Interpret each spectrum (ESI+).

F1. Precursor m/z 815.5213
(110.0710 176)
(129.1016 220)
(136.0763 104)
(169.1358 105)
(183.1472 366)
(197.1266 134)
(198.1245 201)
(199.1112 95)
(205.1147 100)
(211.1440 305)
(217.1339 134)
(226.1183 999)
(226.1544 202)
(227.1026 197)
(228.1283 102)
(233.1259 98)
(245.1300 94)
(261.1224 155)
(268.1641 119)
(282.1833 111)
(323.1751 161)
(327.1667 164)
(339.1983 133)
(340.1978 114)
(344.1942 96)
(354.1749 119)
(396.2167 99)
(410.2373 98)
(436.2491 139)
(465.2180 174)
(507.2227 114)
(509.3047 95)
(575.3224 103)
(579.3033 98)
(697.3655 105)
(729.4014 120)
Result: Low-mass fragments fit 136.0763 C8H10NO+, 110.0710 C5H8N3+. Often a marker: 110.0710 (histidine immonium); isomers are possible. Retention 5.1 min.

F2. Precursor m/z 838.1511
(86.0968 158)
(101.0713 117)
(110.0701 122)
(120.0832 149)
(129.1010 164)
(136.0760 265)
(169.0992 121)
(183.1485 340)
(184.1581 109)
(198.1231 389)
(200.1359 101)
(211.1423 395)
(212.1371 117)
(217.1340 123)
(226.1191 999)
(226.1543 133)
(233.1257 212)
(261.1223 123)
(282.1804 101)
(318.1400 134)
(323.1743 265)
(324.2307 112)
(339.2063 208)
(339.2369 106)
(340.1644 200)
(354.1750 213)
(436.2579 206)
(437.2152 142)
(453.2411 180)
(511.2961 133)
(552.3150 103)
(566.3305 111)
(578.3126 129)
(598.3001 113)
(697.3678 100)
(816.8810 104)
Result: Low-mass fragments fit 136.0760 C8H10NO+, 101.0713 C4H9N2O+, 86.0968 C5H12N+. Often a marker: 136.0760 (tyrosine immonium), 86.0968 (leucine or isoleucine immonium); isomers are possible. Retention 5.1 min.

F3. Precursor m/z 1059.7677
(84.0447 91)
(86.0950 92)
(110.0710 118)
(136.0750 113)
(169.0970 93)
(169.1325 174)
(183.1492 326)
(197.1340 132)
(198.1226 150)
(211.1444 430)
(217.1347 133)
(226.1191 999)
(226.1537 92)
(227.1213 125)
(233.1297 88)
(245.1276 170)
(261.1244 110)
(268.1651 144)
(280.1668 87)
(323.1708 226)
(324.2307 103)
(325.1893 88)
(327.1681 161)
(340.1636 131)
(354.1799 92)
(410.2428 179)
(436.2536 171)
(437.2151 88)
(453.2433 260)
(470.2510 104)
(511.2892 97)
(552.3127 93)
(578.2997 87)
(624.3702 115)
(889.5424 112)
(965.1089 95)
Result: Low-mass fragments fit 110.0710 C5H8N3+, 84.0447 C4H6NO+. Retention 5.1 min.

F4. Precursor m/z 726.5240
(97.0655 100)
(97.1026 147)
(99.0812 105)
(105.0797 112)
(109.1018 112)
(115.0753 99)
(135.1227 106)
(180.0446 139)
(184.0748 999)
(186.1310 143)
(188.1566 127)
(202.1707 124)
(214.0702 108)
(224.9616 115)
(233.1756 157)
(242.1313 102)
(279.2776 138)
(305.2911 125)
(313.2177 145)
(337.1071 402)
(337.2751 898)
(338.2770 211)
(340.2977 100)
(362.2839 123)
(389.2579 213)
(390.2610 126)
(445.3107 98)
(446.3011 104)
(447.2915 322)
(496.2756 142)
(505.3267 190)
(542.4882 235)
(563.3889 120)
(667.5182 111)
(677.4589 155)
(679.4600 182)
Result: Low-mass fragments fit 109.1018 C8H13+, 99.0812 C6H11O+, 97.0655 C6H9O+. Retention 9.2 min.

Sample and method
Source: Homo sapiens
Mass spectrometer: maXis
Sample metadata: method: positive ESI, C18 RP-UPLC, maXis Impact, 5 uL injection; extract: methanol-water (4:1); material: breast milk; clinical group: healthy
Repository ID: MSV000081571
